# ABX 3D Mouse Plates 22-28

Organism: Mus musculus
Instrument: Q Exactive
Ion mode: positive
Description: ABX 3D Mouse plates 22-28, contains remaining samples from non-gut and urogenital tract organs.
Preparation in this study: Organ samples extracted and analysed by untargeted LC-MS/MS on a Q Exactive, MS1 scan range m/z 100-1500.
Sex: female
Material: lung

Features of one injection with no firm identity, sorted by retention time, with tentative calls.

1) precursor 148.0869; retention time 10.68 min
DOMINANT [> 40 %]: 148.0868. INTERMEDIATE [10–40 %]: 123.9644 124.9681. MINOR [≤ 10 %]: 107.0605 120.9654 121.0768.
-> Ion formula probably C8H10N3+.

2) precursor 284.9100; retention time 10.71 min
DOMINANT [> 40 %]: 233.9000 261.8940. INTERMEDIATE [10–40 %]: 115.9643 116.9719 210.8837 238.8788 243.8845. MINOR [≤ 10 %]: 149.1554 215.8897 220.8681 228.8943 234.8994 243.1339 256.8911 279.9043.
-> Reads as inorganic or metal-containing ion. Estimated probability 0.80.

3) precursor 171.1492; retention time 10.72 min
DOMINANT [> 40 %]: 72.0445 [C3H6NO+ (C6H13N lost)] 89.0710 [C3H9N2O+ (C6H10 lost)] 171.1492 [C9H19N2O+ precursor]. INTERMEDIATE [10–40 %]: 116.9720. MINOR [≤ 10 %]: 55.0768 83.0857 [C6H11+ (C3H8N2O lost)] 87.9767 137.1775 139.9881 148.9614 163.2057.
-> [M+H]+ of C9H18N2O; best candidate, uncertain: 3-Cyclohexyl-1,1-dimethylurea, CN(C)C(=O)NC1CCCCC1. Estimated probability 0.56.
Chance of each structure for C9H18N2O [M+H]+: 3-Cyclohexyl-1,1-dimethylurea, CN(C)C(=O)NC1CCCCC1 (0.56); none of these (0.44)

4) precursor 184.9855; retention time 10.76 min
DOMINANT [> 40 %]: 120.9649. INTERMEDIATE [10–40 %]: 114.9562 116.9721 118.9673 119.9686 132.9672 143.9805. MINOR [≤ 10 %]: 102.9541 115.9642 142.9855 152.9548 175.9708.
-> Reads as inorganic or metal-containing ion. Estimated probability 0.80.

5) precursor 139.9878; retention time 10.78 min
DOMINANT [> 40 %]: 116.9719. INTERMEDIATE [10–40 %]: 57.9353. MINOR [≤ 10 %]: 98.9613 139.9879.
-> Reads as inorganic or metal-containing ion. Estimated probability 0.80.

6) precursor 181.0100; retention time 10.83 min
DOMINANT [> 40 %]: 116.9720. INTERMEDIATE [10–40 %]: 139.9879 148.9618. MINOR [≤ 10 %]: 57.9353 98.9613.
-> Reads as inorganic or metal-containing ion. Estimated probability 0.80.

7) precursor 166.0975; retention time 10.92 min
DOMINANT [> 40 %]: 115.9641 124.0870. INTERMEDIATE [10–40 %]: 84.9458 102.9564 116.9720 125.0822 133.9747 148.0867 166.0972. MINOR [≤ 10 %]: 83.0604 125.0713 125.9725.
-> Ion formula probably C8H12N3O+. A better scan would help confirm this. Much of the strong signal is not assigned to this ion.

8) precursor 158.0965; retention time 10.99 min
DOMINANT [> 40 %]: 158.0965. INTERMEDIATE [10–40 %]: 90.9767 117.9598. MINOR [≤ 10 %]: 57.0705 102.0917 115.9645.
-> Reads as inorganic or metal-containing ion. A better scan would help confirm this. Estimated probability 0.78.

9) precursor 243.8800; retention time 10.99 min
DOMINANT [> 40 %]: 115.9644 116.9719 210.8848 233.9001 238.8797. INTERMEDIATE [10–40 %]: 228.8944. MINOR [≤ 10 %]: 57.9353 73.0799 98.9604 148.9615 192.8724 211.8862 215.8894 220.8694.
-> Reads as inorganic or metal-containing ion. Estimated probability 0.80.

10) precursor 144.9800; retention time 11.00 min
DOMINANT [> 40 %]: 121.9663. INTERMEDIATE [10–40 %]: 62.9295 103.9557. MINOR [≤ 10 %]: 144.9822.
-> Reads as inorganic or metal-containing ion. A better scan would help confirm this. Estimated probability 0.78.

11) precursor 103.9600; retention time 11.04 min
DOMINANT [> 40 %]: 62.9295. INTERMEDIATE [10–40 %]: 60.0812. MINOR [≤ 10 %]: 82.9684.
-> Reads as inorganic or metal-containing ion. A better scan would help confirm this. Estimated probability 0.78.

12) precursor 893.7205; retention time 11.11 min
DOMINANT [> 40 %]: 317.2088 [C18H30NaO3+]. INTERMEDIATE [10–40 %]: 57.0704 [C4H9+] 71.0858 [C5H11+] 81.0700 [C6H9+] 95.0856 [C7H11+]. MINOR [≤ 10 %]: 55.0548 [C4H7+] 67.0546 [C5H7+] 69.0702 [C5H9+] 83.0858 [C6H11+] 91.9148 93.0702 [C7H9+] 109.1014 [C8H13+] 121.1013 [C9H13+] 318.2141 319.2219 611.4650 [C37H64NaO5+] 668.1556 795.7610.
-> Ion formula probably C55H98NaO7+.

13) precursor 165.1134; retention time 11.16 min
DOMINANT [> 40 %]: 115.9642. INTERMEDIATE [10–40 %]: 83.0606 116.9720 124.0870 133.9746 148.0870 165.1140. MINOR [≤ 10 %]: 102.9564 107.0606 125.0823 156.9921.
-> Ion formula probably C8H13N4+. A better scan would help confirm this. Much of the strong signal is not assigned to this ion.

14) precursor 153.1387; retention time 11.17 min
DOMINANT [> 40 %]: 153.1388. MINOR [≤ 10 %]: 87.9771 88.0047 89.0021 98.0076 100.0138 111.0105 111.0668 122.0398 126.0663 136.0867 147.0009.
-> Ion formula probably C9H17N2+. A better scan would help confirm this.

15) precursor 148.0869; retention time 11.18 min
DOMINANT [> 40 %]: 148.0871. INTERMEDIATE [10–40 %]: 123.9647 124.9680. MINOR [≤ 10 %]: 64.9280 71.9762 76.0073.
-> Composition C8H10N3+; not identified further. A better scan would help confirm this.

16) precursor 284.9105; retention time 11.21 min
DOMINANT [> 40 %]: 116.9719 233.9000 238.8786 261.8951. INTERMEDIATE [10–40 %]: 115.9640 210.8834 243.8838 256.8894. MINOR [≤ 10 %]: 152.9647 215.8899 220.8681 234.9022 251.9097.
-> Reads as inorganic or metal-containing ion. Estimated probability 0.80.

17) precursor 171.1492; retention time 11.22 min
DOMINANT [> 40 %]: 72.0448 [C3H6NO+ (C6H13N lost)] 89.0710 [C3H9N2O+ (C6H10 lost)] 171.1496 [C9H19N2O+ precursor]. INTERMEDIATE [10–40 %]: 83.0858 [C6H11+ (C3H8N2O lost)] 116.9718. MINOR [≤ 10 %]: 87.9770 139.9877.
-> [M+H]+ of C9H18N2O; best candidate, uncertain: 3-Cyclohexyl-1,1-dimethylurea, CN(C)C(=O)NC1CCCCC1. Estimated probability 0.57.
Chance of each structure for C9H18N2O [M+H]+: 3-Cyclohexyl-1,1-dimethylurea, CN(C)C(=O)NC1CCCCC1 (0.57); none of these (0.43)

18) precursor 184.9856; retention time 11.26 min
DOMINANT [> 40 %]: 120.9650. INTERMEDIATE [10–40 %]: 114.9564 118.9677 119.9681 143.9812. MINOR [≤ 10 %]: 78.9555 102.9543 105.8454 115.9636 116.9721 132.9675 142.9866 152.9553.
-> Reads as inorganic or metal-containing ion. Estimated probability 0.80.

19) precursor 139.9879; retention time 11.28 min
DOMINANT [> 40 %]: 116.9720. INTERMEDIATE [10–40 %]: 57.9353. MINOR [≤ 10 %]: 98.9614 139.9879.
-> Reads as inorganic or metal-containing ion. A better scan would help confirm this. Estimated probability 0.78.

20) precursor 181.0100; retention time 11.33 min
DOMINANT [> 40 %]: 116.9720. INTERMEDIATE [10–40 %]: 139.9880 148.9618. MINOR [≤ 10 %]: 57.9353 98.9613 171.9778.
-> Reads as inorganic or metal-containing ion. Estimated probability 0.80.

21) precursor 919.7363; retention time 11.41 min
DOMINANT [> 40 %]: 317.2089 [C18H30NaO3+]. INTERMEDIATE [10–40 %]: 67.0545 [C5H7+] 69.0704 [C5H9+] 83.0855 [C6H11+]. MINOR [≤ 10 %]: 55.0549 [C4H7+] 79.0544 [C6H7+] 81.0700 [C6H9+] 93.0702 [C7H9+] 95.0854 [C7H11+] 109.1013 [C8H13+] 135.1168 [C10H15+] 158.9126 224.8031 269.2184 314.3646 540.8242 570.0394 637.4787 [C39H66NaO5+].
-> Ion formula probably C57H100NaO7+.

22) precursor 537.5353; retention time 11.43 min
DOMINANT [> 40 %]: 282.2788 [C18H36NO+]. INTERMEDIATE [10–40 %]: 281.2955 [C18H37N2+] 299.3048 [C18H39N2O+]. MINOR [≤ 10 %]: 283.2825.
-> [M+H]+ of C34H68N2O2; a weak lead is N-[2-(hexadecanoylamino)ethyl]hexadecanamide, CCCCCCCCCCCCCCCC(=O)NCCNC(=O)CCCCCCCCCCCCCCC or something close to it. Class: Fatty Acyls. Estimated probability 0.68.
Chance of each structure for C34H68N2O2 [M+H]+: N-[2-(hexadecanoylamino)ethyl]hexadecanamide, CCCCCCCCCCCCCCCC(=O)NCCNC(=O)CCCCCCCCCCCCCCC (0.68); none of these (0.32)

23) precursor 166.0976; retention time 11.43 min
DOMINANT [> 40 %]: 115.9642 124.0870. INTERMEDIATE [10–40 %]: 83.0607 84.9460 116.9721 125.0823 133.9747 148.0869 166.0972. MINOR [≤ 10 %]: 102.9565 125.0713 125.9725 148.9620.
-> Composition C8H12N3O+; not identified further. A better scan would help confirm this. Much of the strong signal is not assigned to this ion.

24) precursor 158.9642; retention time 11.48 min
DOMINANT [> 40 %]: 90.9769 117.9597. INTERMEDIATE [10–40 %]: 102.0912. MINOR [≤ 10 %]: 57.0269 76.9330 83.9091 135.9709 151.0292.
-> Reads as inorganic or metal-containing ion. Estimated probability 0.80.

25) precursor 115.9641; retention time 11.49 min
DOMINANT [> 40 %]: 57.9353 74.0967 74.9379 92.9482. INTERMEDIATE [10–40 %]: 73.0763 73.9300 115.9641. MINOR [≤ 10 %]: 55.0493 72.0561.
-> Reads as inorganic or metal-containing ion. Estimated probability 0.80.
